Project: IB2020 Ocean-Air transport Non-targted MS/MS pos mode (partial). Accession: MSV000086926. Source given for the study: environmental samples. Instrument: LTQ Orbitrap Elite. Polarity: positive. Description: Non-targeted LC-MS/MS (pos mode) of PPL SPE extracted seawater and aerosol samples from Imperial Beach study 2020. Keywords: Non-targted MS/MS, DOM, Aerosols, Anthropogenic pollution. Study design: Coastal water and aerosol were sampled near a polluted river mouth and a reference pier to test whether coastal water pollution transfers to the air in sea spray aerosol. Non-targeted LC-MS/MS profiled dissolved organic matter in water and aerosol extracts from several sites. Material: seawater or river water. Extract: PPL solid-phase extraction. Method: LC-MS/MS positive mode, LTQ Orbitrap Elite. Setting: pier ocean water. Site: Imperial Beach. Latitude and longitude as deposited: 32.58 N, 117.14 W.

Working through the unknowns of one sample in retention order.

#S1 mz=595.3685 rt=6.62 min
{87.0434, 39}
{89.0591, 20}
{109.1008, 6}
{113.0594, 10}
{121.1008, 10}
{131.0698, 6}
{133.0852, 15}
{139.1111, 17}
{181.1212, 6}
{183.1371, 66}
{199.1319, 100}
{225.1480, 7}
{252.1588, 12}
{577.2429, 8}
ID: Low-mass fragments fit 139.1111 C9H15O+, 131.0698 C6H11O3+, 121.1008 C9H13+, 113.0594 C6H9O2+, 109.1008 C8H13+, 89.0591 C4H9O2+, 87.0434 C4H7O2+. Often a marker: 89.0591 (polyethylene glycol unit); isomers are possible. No formula scored well. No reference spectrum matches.

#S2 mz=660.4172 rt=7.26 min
{94.0881, 14}
{109.8448, 13}
{125.1020, 13}
{185.0254, 20}
{219.2534, 12}
{229.1431, 100} [C12H21O4+]
{311.3214, 12}
{350.8994, 12}
{477.9977, 12}
{481.2180, 11}
{616.1347, 15}
ID: Ion formula C30H62NO14+; adduct and structure open. This scan alone may not settle the call.

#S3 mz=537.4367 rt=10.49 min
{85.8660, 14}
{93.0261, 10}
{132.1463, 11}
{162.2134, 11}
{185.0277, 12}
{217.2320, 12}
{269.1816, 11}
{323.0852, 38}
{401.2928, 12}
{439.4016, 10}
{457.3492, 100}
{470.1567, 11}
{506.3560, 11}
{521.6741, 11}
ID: Best ion formula, uncertain: C29H61O8+. Another ion of the same compound would help confirm this.

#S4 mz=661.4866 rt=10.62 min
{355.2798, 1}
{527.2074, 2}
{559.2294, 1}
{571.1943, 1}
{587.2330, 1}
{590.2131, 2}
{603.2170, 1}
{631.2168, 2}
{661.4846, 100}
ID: Ion formula C34H70NaO10+; adduct and structure open. Another ion of the same compound would help confirm this.

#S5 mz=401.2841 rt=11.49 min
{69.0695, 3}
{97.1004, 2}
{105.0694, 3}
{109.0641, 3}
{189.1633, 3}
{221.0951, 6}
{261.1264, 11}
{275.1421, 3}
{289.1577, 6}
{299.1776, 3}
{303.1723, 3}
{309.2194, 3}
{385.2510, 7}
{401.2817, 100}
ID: Ranked ion formulas (unconfirmed): C29H37O+, score 0.90. If C29H37O+: peaks explained: 385.2510 C28H33O+, 309.2194 C22H29O+, 303.1723 C22H23O+, 299.1776 C23H23+, 289.1577 C21H21O+, 275.1421 C20H19O+, 261.1264 C19H17O+, 221.0951 C16H13O+, 189.1633 C14H21+, 109.0641 C7H9O+, 105.0694 C8H9+, 97.1004 C7H13+, 69.0695 C5H9+. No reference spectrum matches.

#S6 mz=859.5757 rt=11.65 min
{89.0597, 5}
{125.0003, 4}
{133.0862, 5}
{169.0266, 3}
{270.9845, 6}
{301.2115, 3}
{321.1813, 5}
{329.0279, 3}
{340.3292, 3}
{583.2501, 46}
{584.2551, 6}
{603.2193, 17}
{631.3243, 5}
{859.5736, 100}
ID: Low-mass fragments fit 89.0597 C4H9O2+. No formula scored well. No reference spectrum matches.

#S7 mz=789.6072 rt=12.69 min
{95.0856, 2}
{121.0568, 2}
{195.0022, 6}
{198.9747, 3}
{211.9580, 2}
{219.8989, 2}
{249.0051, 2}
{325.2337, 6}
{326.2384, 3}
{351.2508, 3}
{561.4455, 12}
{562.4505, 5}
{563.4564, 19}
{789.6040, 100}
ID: Low-mass fragments fit 95.0856 C7H11+. No formula scored well. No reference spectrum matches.
